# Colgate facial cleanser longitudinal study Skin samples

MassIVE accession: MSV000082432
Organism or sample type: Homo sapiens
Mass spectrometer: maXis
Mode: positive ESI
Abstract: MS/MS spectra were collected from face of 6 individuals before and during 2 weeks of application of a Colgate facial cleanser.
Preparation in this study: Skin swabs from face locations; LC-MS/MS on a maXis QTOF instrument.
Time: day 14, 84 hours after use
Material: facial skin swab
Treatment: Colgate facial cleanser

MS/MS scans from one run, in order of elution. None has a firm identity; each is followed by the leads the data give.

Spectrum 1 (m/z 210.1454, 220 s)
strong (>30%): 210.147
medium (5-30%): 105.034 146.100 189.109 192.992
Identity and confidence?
Composition C10H21NNaO2+; not identified further. Another ion of the same compound would help confirm this.

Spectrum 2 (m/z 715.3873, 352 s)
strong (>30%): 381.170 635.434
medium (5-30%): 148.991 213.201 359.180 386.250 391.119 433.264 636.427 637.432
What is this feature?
Precursor loses SO3 to 635.434.

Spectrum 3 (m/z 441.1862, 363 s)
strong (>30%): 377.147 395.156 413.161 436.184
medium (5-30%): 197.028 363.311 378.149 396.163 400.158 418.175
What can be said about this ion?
Precursor loses CH3NO to 396.163.

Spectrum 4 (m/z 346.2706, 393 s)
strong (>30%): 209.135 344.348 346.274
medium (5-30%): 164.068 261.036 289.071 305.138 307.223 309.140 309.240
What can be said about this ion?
Tentative composition C20H37NNaO2+. Another ion of the same compound would help confirm this. Much of the strong signal is not assigned to this ion.

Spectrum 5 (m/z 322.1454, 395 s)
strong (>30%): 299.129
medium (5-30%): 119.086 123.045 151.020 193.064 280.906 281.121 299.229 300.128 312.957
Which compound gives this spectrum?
Low-mass fragments fit 123.045 C7H7O2+, 119.086 C9H11+.

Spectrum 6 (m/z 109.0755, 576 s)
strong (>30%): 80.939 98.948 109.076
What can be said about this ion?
C6H9N2+; most likely C6H8N2 as [M+H]+. No structure assigned.
